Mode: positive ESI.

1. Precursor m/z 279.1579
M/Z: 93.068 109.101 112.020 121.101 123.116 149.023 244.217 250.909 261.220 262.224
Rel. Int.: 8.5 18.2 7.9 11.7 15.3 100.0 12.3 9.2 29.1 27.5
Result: Tentatively Dibutyl phthalate, CCCCOC(=O)c1ccccc1C(=O)OCCCC or a related isomer (C16H22O4, [M+H]+). A better scan would help confirm this. Observed at 36.7 min.
Peaks:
109.101 C8H13+
121.101 C9H13+
123.116 C9H15+
149.023 C8H5O3+
Ranked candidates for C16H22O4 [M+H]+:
Dibutyl phthalate, CCCCOC(=O)c1ccccc1C(=O)OCCCC: 0.55
Diisobutyl phthalate, CC(C)COC(=O)c1ccccc1C(=O)OCC(C)C: 0.08
Octyl hydrogen phthalate, CCCCCCCCOC(=O)c1ccccc1C(=O)O: 0.03
other: 0.34

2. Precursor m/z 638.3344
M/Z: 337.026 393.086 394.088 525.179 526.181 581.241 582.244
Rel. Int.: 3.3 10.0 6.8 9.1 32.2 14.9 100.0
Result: Ion formula probably C33H54NO7P2+. Another ion of the same compound would help confirm this. Some main peaks are unassigned, so the spectrum may be mixed. Observed at 36.8 min.

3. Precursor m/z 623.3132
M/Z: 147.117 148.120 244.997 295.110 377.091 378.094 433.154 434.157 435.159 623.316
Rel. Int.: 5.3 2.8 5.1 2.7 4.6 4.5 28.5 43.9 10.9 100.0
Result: Ion formula probably C33H51O7P2+. The selected precursor is its M+2 isotope peak. Observed at 36.9 min.

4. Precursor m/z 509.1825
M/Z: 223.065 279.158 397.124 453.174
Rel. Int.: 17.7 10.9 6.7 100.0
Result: Candidate ion formulas, none certain: C26H29N4O5S+ (score 0.10, explains 96%). Observed at 36.9 min.

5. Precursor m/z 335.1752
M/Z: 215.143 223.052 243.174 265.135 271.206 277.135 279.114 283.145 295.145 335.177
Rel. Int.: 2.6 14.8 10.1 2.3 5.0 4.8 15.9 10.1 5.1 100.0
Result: Neutral losses: C4H8 to 279.114. Candidate ion formulas, none certain: C20H28ClO2+ (score 0.37, explains 100%). Observed at 37.2 min.

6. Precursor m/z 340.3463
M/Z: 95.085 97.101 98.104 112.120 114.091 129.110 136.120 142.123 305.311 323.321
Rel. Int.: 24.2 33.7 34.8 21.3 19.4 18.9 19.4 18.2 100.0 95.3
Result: Neutral losses: NH3 to 323.321, H2O + NH3 to 305.311. Small ions: 114.091 C6H12NO+, 97.101 C7H13+, 95.085 C7H11+. Observed at 37.6 min.

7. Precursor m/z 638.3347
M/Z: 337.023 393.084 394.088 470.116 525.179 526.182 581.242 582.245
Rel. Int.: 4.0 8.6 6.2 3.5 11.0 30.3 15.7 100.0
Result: Ion formula probably C33H54NO7P2+. Another ion of the same compound would help confirm this. Some main peaks are unassigned, so the spectrum may be mixed. Observed at 37.9 min.

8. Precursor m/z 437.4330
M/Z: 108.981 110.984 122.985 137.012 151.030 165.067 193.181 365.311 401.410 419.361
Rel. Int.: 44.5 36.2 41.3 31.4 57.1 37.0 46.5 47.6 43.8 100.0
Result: Composition C29H57O2+; not identified further. A better scan would help confirm this. Some main peaks are unassigned, so the spectrum may be mixed. Observed at 38.1 min.

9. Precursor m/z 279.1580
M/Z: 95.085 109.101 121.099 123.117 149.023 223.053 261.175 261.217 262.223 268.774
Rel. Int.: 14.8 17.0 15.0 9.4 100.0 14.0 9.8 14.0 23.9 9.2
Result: Ion C16H23O4+, likely [M+H]+ of C16H22O4; structure open. Likely class: Benzene and substituted derivatives. Observed at 38.3 min.
Peaks:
95.085 C7H11+
109.101 C8H13+
123.117 C9H15+
149.023 C8H5O3+
Ranked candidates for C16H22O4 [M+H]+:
Dibutyl phthalate, CCCCOC(=O)c1ccccc1C(=O)OCCCC: 0.13
Diisobutyl phthalate, CC(C)COC(=O)c1ccccc1C(=O)OCC(C)C: 0.03
other: 0.84

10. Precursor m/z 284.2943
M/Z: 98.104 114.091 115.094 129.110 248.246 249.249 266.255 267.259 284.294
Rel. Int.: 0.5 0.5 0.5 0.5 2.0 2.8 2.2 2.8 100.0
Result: Ion formula probably C18H38NO+. Observed at 38.4 min.

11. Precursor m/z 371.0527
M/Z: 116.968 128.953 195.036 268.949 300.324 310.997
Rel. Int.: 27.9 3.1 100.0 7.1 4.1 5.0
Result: Likely metal adduct ion. Observed at 38.5 min.

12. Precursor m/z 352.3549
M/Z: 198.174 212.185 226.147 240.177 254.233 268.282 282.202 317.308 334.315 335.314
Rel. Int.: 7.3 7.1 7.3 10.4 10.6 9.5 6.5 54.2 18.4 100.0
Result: Composition C23H46NO+; not identified further. A better scan would help confirm this. Some main peaks are unassigned, so the spectrum may be mixed. Observed at 38.7 min.

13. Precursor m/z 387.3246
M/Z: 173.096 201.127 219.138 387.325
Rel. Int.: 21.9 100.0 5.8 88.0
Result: Ion formula probably C26H43O2+. Observed at 38.8 min.
Peaks:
173.096 C12H13O+
201.127 C14H17O+
219.138 C14H19O2+
387.325 C26H43O2+ (precursor)

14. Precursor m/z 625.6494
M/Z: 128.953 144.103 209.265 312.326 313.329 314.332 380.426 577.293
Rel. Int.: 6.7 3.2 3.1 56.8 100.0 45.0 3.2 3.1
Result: Ion formula probably C40H83N2O2+. The selected precursor is its M+2 isotope peak. Observed at 39.0 min.

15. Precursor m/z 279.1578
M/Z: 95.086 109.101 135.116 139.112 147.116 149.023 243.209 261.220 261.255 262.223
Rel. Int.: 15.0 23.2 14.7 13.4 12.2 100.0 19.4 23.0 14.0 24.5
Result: Ion C16H23O4+, likely [M+H]+ of C16H22O4; structure open. Likely class: Benzene and substituted derivatives. Observed at 39.4 min.
Peaks:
95.086 C7H11+
109.101 C8H13+
135.116 C10H15+
139.112 C9H15O+
147.116 C11H15+
149.023 C8H5O3+
Ranked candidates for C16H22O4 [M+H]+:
Dibutyl phthalate, CCCCOC(=O)c1ccccc1C(=O)OCCCC: 0.12
Diisobutyl phthalate, CC(C)COC(=O)c1ccccc1C(=O)OCC(C)C: 0.04
Octyl hydrogen phthalate, CCCCCCCCOC(=O)c1ccccc1C(=O)O: 0.03
other: 0.81

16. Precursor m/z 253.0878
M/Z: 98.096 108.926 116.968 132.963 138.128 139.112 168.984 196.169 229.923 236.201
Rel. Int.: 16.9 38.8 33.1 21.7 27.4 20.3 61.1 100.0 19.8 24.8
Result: Small ions: 139.112 C9H15O+. Observed at 39.4 min.

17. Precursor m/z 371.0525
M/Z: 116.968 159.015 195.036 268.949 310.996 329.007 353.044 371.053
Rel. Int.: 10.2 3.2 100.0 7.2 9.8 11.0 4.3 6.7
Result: Likely metal adduct ion. A better scan would help confirm this. Observed at 39.7 min.

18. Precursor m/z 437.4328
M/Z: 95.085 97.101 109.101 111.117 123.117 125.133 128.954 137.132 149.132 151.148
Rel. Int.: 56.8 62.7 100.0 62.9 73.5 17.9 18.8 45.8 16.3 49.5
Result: Ion C29H57O2+, likely [M+H]+ of C29H56O2; structure open. Observed at 39.8 min.
Peaks:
95.085 C7H11+
97.101 C7H13+
109.101 C8H13+
111.117 C8H15+
123.117 C9H15+
125.133 C9H17+
137.132 C10H17+
149.132 C11H17+
151.148 C11H19+

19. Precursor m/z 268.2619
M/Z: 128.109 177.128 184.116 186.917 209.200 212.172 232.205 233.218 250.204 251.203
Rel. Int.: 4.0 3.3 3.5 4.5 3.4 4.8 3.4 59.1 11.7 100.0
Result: Composition C17H34NO+; not identified further. A better scan would help confirm this. Some main peaks are unassigned, so the spectrum may be mixed. Observed at 40.0 min.

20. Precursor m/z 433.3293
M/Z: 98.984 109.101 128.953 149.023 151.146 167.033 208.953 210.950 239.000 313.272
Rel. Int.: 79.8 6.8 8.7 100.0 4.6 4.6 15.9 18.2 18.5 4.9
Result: Ion formula probably C27H45O4+. Observed at 40.1 min.

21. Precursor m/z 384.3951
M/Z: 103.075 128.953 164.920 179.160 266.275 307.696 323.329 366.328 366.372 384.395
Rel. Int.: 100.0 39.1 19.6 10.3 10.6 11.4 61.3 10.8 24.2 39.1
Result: Small ions: 103.075 C5H11O2+. Observed at 40.2 min.

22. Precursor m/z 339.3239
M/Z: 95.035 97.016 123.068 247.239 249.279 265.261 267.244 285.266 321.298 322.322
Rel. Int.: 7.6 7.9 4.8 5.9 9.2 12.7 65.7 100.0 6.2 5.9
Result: Ion formula probably C22H43O2+. Some main peaks are unassigned, so the spectrum may be mixed. Observed at 40.5 min.

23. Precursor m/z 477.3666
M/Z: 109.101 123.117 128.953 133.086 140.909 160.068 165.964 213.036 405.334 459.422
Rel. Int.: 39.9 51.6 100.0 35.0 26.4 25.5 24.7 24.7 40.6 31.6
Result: Small ions: 133.086 C6H13O3+, 123.117 C9H15+, 109.101 C8H13+. Observed at 40.8 min.

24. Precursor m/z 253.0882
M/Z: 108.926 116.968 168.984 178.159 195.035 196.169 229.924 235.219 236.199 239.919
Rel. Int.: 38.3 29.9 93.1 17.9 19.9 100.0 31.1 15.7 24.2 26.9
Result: Not annotated. Observed at 40.8 min.

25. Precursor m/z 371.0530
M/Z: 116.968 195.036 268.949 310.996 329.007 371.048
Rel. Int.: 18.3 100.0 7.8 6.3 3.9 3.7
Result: Likely metal adduct ion. Observed at 40.9 min.

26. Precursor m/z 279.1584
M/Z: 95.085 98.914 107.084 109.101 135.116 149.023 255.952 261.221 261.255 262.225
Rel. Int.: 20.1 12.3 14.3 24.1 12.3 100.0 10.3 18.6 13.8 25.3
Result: Ion C16H23O4+, likely [M+H]+ of C16H22O4; structure open. Likely class: Benzene and substituted derivatives. Observed at 40.9 min.
Peaks:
95.085 C7H11+
107.084 C8H11+
109.101 C8H13+
135.116 C10H15+
149.023 C8H5O3+
Ranked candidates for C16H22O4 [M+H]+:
Dibutyl phthalate, CCCCOC(=O)c1ccccc1C(=O)OCCCC: 0.13
Diisobutyl phthalate, CC(C)COC(=O)c1ccccc1C(=O)OCC(C)C: 0.03
other: 0.84

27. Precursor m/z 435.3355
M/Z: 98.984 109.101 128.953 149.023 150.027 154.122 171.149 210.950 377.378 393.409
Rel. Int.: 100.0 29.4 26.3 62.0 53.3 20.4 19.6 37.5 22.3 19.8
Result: Small ions: 109.101 C8H13+. Observed at 41.4 min.

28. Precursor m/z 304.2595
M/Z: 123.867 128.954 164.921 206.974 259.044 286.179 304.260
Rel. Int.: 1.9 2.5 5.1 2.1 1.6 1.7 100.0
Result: Composition C18H35NNaO+; not identified further. Another ion of the same compound would help confirm this. Observed at 41.6 min.

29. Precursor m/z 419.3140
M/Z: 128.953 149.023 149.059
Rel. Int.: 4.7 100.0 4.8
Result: Ion C26H43O4+, likely [M+H]+ of C26H42O4; structure open. Observed at 41.7 min.
Peaks:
149.023 C8H5O3+
149.059 C9H9O2+
Ranked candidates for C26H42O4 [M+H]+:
Diisononyl phthalate, CC(C)CCCCCCOC(=O)c1ccccc1C(=O)OCCCCCCC(C)C: 0.30
Dinonyl phthalate, CCCCCCCCCOC(=O)c1ccccc1C(=O)OCCCCCCCCC: 0.04
2-octadecoxycarbonylbenzoic acid, CCCCCCCCCCCCCCCCCCOC(=O)c1ccccc1C(=O)O: 0.03
other: 0.63

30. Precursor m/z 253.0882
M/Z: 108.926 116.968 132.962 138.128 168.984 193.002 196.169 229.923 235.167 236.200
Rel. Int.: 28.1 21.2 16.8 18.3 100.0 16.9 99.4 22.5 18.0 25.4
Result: Unassigned. Observed at 41.8 min.

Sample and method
Source: Homo sapiens
Mass spectrometer: LTQ Orbitrap Velos
Study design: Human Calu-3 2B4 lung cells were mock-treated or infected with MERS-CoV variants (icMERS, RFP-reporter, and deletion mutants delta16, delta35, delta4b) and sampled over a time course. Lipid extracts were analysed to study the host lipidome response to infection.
Sample: time: 7 hours; treatment: icMERS-CoV infection; method: lipidomics, positive mode; material: Calu-3 2B4 cells
Data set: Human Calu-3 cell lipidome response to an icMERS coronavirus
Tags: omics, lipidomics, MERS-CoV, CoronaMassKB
